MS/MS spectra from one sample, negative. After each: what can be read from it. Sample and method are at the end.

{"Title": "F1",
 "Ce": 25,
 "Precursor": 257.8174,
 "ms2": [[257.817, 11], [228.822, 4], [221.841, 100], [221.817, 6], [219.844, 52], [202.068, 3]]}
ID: Reads as inorganic or metal-containing ion. This scan alone may not settle the call. Retention time: 1076 s.

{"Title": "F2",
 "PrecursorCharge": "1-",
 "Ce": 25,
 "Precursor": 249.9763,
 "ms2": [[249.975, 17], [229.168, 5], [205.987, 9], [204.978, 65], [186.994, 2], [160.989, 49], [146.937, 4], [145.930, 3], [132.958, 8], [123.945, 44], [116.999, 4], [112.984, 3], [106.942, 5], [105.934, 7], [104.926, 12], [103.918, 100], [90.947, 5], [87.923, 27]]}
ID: Reads as inorganic or metal-containing ion. Retention time: 1076 s.

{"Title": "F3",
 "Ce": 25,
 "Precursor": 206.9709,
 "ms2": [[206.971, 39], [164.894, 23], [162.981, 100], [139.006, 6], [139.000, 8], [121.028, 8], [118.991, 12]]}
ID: Reads as inorganic or metal-containing ion. Retention time: 1077 s.

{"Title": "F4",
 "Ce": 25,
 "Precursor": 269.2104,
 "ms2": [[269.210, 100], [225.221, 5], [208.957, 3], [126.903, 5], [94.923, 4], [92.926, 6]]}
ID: Ion formula C16H29O3-; adduct and structure open. This scan alone may not settle the call. Retention time: 1077 s.

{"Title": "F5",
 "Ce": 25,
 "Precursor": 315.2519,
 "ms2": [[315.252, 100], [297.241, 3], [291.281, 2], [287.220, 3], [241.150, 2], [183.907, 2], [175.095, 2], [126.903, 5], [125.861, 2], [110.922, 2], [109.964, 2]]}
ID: Ion formula probably C18H35O4-. Retention time: 1076 s.

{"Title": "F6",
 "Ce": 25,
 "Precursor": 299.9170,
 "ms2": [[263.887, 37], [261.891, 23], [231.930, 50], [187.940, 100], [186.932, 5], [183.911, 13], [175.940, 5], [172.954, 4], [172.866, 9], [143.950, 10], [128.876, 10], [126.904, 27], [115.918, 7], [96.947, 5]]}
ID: Reads as inorganic or metal-containing ion. Retention time: 1078 s.

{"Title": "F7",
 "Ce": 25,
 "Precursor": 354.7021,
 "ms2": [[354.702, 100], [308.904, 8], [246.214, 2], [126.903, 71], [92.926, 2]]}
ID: Reads as inorganic or metal-containing ion. Retention time: 1079 s.

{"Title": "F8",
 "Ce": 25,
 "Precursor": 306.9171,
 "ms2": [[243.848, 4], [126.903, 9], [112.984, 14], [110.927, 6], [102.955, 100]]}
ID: Reads as inorganic or metal-containing ion. Retention time: 1079 s.

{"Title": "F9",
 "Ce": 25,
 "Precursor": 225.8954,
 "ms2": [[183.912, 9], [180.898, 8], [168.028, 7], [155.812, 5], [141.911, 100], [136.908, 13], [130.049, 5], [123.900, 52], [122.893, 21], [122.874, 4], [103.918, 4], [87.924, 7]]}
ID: Reads as inorganic or metal-containing ion. Retention time: 1077 s.

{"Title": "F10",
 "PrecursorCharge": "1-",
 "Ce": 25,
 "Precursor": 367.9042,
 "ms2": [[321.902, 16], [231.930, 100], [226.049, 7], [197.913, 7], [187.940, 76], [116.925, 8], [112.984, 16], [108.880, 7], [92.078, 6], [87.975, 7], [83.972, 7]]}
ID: Reads as inorganic or metal-containing ion. Retention time: 1078 s.

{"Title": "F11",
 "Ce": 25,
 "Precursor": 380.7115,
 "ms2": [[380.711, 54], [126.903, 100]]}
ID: Reads as inorganic or metal-containing ion. Retention time: 1077 s.

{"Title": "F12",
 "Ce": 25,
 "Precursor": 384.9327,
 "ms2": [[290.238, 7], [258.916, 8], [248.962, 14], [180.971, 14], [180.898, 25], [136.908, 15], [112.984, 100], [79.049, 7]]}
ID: Reads as inorganic or metal-containing ion. Retention time: 1077 s.

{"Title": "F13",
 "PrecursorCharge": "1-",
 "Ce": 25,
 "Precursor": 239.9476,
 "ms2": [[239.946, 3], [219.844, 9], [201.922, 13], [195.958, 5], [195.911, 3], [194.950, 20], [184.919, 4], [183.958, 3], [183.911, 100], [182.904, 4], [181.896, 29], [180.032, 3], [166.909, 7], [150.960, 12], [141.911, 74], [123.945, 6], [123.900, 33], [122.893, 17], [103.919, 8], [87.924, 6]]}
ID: Reads as inorganic or metal-containing ion. Retention time: 1079 s.

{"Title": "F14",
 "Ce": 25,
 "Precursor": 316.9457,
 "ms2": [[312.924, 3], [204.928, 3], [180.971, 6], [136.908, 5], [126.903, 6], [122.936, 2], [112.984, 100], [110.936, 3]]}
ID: Reads as inorganic or metal-containing ion. Retention time: 1078 s.

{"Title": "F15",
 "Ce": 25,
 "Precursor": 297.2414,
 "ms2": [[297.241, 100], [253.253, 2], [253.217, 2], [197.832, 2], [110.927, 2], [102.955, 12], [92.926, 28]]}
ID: Reads as inorganic or metal-containing ion. Retention time: 1076 s.

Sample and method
Source: Mus musculus
Acquired on: Thermo Q Exactive Plus Orbitrap
This injection: treatment: normal diet; genotype: LBP overexpression knock-in (LBP KI/KI); material: liver; method: negative mode, reversed phase C18; time: 16 weeks; chromatography: Reversed phase; ACQUITY UPLC CSH C18 (100 x 2.1mm,1.7um)
Dataset: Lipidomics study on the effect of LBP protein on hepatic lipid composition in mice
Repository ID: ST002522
